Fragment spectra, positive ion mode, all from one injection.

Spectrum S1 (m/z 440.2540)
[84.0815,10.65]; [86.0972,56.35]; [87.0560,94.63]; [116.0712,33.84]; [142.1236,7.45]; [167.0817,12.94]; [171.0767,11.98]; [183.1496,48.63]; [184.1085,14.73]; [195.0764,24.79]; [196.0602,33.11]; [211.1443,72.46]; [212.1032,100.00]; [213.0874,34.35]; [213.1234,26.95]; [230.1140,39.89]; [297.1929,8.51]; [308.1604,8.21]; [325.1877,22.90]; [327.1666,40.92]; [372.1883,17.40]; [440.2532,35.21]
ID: Tentative formulas, best first: C25H34N3O4+ (score 0.69, explains 86%). The first would be C25H33N3O4 as [M+H]+. Assuming C25H34N3O4+: peaks explained: 308.1604 C15H22N3O4+, 230.1140 C9H16N3O4+, 213.1234 C10H17N2O3+, 213.0874 C9H13N2O4+, 212.1032 C9H14N3O3+, 211.1443 C11H19N2O2+, 196.0602 C9H10NO4+, 195.0764 C9H11N2O3+, 184.1085 C8H14N3O2+, 183.1496 C10H19N2O+, 171.0767 C7H11N2O3+, 167.0817 C8H11N2O2+, 142.1236 C8H16NO+, 116.0712 C5H10NO2+, 87.0560 C3H7N2O+, 86.0972 C5H12N+, 84.0815 C5H10N+. tR 2.8 min.

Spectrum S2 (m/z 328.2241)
[84.0815,8.44] (C5H10N+); [86.0971,12.40] (C5H12N+); [95.0610,5.65] (C5H7N2+); [96.0813,3.12] (C6H10N+); [110.0716,20.40] (C5H8N3+); [114.0917,19.43] (C6H12NO+); [116.0712,9.39] (C5H10NO2+); [129.1022,4.40] (C6H13N2O+); [169.1337,5.73] (C9H17N2O+); [211.1444,20.57] (C11H19N2O2+); [215.1185,3.14] (C13H15N2O+); [215.1393,72.56] (C10H19N2O3+); [229.1540,8.57]; [244.1637,3.12]; [267.1703,3.18] (C14H23N2O3+); [269.1320,3.63]; [282.1511,3.47]; [282.1816,43.09] (C14H24N3O3+); [282.2174,6.45] (C15H28N3O2+); [310.2130,4.18] (C16H28N3O3+); [311.1974,13.10] (C16H27N2O4+); [328.2235,100.00] (C16H30N3O4+ precursor)
ID: [M+H]+ of C16H29N3O4; a weak lead is CC(C)C(NC(=O)C1CCCN1C(=O)C(N)C(C)(C)C)C(=O)O or something close to it. tR 2.9 min.

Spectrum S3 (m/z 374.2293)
[84.0450,3.60]; [84.0815,3.78]; [86.0971,100.00] (C5H12N+); [96.0813,3.62]; [97.0653,8.05] (C6H9O+); [100.0762,2.09]; [102.0555,2.26]; [114.0918,15.87] (C6H12NO+); [116.0711,2.37]; [129.1030,2.27]; [130.0500,2.59]; [130.0863,3.04]; [148.0606,11.05] (C5H10NO4+); [182.1537,4.65] (C11H20NO+); [199.1808,31.84] (C11H23N2O+); [209.1651,2.37]; [210.1490,31.81] (C12H20NO2+); [227.1756,28.56] (C12H23N2O2+); [261.1446,10.60] (C11H21N2O5+); [374.2290,45.92] (C17H32N3O6+ precursor)
ID: [M+H]+ of C17H31N3O6; a weak lead is Ile-Ile-Glu, CCC(C)C(N)C(=O)NC(C(=O)NC(CCC(=O)O)C(=O)O)C(C)CC or something close to it. tR 2.9 min.
Candidates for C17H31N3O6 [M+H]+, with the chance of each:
- Ile-Ile-Glu, CCC(C)C(N)C(=O)NC(C(=O)NC(CCC(=O)O)C(=O)O)C(C)CC, p=16%
- Leu-Leu-Glu, CC(C)CC(N)C(=O)NC(CC(C)C)C(=O)NC(CCC(=O)O)C(=O)O, p=10%
- Ile-Leu-Glu, CCC(C)C(N)C(=O)NC(CC(C)C)C(=O)NC(CCC(=O)O)C(=O)O, p=7%
- Leu-Ile-Glu, CCC(C)C(NC(=O)C(N)CC(C)C)C(=O)NC(CCC(=O)O)C(=O)O, p=5%
- not listed, p=62%

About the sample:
Organism: Mus musculus
Acquired on: Q Exactive
Method: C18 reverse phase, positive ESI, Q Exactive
Extract: methanol-water (4:1)
Material: feces
Treatment: iron-deficient diet
Health: healthy
Time: day 75
Dataset: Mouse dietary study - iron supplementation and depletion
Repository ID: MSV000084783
